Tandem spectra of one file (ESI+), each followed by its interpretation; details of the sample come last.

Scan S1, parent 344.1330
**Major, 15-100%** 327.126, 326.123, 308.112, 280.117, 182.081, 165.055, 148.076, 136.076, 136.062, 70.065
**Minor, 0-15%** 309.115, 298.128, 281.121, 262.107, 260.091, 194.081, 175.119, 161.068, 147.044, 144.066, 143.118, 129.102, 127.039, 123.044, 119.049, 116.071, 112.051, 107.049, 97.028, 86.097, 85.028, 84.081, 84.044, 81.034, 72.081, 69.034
Likely N-Fructosyl tyrosine, O=C(O)C(Cc1ccc(O)cc1)NCC1(O)OC(CO)C(O)C1O or a close isomer (C15H21NO8, [M+H]+). Confidence 0.80. tR 0.4 min.
Candidates for C15H21NO8 [M+H]+, with the chance of each: N-(1-deoxy-fructopyranos-1-yl)-tyrosine betaine, O=C(O)C(Cc1ccc(O)cc1)NCC1(O)OCC(O)C(O)C1O, p=0.18 | N-Fructosyl tyrosine, O=C(O)C(Cc1ccc(O)cc1)NCC1(O)OC(CO)C(O)C1O, p=0.17 | O=C(O)C(Cc1ccc(O)cc1)NCC(=O)C(O)C(O)C(O)CO, p=0.03 | not listed, p=0.62
Assigned peaks: 69.034 C4H5O+ | 70.065 C4H8N+ | 72.081 C4H10N+ | 81.034 C5H5O+ | 84.044 C4H6NO+ | 84.081 C5H10N+ | 85.028 C4H5O2+ | 86.097 C5H12N+ | 97.028 C5H5O2+ | 107.049 C7H7O+ | 116.071 C5H10NO2+ | 119.049 C8H7O+ | 123.044 C7H7O2+ | 127.039 C6H7O3+ | 136.076 C8H10NO+ | 144.066 C6H10NO3+ | 147.044 C9H7O2+ | 148.076 C9H10NO+ | 165.055 C9H9O3+ | 182.081 C9H12NO3+ | 194.081 C10H12NO3+ | 260.091 C14H14NO4+ (loss of CH8O4) | 262.107 C14H16NO4+ (loss of CH6O4) | 280.117 C14H18NO5+ (loss of CH2O2 + H2O) | 298.128 C14H20NO6+ (loss of CH2O2) | 308.112 C15H18NO6+ (loss of 2 H2O) | 326.123 C15H20NO7+ (loss of H2O)

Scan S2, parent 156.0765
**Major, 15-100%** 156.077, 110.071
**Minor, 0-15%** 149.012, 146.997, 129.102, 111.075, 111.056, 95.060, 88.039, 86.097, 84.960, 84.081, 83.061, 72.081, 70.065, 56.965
[M+H]+ of C6H9N3O2; best candidate, uncertain: histidine, NC(Cc1c[nH]cn1)C(=O)O. Class: Carboxylic acids and derivatives. Confidence 0.55. tR 0.4 min.
Candidates for C6H9N3O2 [M+H]+, with the chance of each: histidine, NC(Cc1c[nH]cn1)C(=O)O, p=0.55 | 2-amino-3-(4H-pyrazol-3-yl)propanoic acid, NC(CC1=NN=CC1)C(=O)O, p=0.03 | not listed, p=0.42
Assigned peaks: 72.081 C4H10N+ (loss of C2N2O2) | 83.061 C4H7N2+ (loss of C2H3NO2) | 84.081 C5H10N+ (loss of CN2O2) | 88.039 C3H6NO2+ (loss of C3H4N2) | 95.060 C5H7N2+ (loss of CH3NO2) | 110.071 C5H8N3+ (loss of CH2O2) | 111.056 C5H7N2O+ (loss of CH3NO) | 156.077 precursor

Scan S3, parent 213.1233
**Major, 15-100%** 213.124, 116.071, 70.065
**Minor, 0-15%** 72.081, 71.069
Tentatively Pro-Pro, O=C(O)C1CCCN1C(=O)C1CCCN1 or a related isomer (C10H16N2O3, [M+H]+). Class: Carboxylic acids and derivatives. Confidence 0.59. tR 0.4 min.
Candidates for C10H16N2O3 [M+H]+, with the chance of each: Pro-Pro, O=C(O)C1CCCN1C(=O)C1CCCN1, p=0.59 | not listed, p=0.41
Assigned peaks: 70.065 C4H8N+ | 72.081 C4H10N+ | 116.071 C5H10NO2+ (loss of C5H7NO) | 213.124 precursor

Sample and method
Species: Mus musculus
Mass spectrometer: Q-Exactive
Preparation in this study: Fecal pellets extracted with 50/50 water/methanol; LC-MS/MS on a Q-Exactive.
This injection: latitude and longitude as deposited: 32.84 N, 117.26 W; material: feces; extract: 50/50 water/methanol; cage: 7; setting: On counter; dose: 6 weeks; treatment: room air control; time: collection 9; medium: high-fat diet; genotype: LDLR knockout
Study: Mouse Fecal Metabolites
Keywords: Mouse, Fecal, Feces
Repository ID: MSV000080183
